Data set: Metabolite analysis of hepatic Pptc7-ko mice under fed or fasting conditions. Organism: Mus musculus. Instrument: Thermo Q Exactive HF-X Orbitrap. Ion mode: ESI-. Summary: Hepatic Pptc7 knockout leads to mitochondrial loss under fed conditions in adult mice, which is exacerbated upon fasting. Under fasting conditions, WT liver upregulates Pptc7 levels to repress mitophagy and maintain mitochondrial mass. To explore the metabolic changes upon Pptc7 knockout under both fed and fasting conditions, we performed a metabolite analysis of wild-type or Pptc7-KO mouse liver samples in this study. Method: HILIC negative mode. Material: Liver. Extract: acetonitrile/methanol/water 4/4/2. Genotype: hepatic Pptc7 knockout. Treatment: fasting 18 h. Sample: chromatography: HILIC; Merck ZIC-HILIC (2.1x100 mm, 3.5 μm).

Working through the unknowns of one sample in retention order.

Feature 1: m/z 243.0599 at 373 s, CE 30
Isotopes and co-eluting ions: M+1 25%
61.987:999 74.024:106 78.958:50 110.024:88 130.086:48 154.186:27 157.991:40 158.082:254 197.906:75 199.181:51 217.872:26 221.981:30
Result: No annotation.

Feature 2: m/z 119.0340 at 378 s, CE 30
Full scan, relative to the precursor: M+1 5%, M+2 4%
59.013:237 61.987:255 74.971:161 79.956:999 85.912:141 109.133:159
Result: Mass differences fit C2H4O2 to 59.013.

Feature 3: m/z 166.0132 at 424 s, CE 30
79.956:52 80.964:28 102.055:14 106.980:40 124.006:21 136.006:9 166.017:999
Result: Likely inorganic or metal-containing ion. The spectrum may be mixed.

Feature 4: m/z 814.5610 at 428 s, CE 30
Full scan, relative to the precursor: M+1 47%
59.013:130[C2H3O2-] 168.042:46[C4H11NO4P-] 224.069:25 253.217:355 255.233:106 277.217:241 279.233:999 478.294:27
Result: Likely the lipid PC 34:3 (C42H78NO8P, [M+CH3COO]-).

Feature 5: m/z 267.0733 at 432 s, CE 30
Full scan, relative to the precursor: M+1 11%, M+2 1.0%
135.030:999[C5H3N4O- from *n1cnc2c(=O)nc[nH]c21] 267.073:819[C10H11N4O5- (precursor)]
Result: Likely Inosine, O=c1nc[nH]c2c1ncn2C1OC(CO)C(O)C1O (C10H12N4O5, [M-H]-). Likely class: Purine nucleosides.
Structure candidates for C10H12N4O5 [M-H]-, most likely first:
Inosine, O=c1nc[nH]c2c1ncn2C1OC(CO)C(O)C1O (0.74)
Allopurinol riboside, OCC1OC(n2ncc3c(O)ncnc32)C(O)C1O (0.14)
2-(hydroxymethyl)-5-(2-hydroxypurin-9-yl)oxolane-3,4-diol, O=c1nc2c(c[nH]1)ncn2C1OC(CO)C(O)C1O (0.03)
none of these (0.09)

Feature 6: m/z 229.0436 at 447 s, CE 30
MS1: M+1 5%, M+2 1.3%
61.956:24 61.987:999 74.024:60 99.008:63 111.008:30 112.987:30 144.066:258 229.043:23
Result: Unknown.

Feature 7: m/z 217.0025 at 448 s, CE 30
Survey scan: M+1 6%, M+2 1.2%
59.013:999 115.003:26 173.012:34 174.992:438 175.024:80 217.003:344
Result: Mass differences fit C2H2O to 174.992. Candidate ion formulas, none certain: C4H11O6P2-, score 0.30; C5H5N4O4S-, score 0.09.

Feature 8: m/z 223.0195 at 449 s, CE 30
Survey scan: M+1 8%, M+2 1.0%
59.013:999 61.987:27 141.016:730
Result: Probably not a sample metabolite as such: salt cluster ion, C6H9O6Na2-.
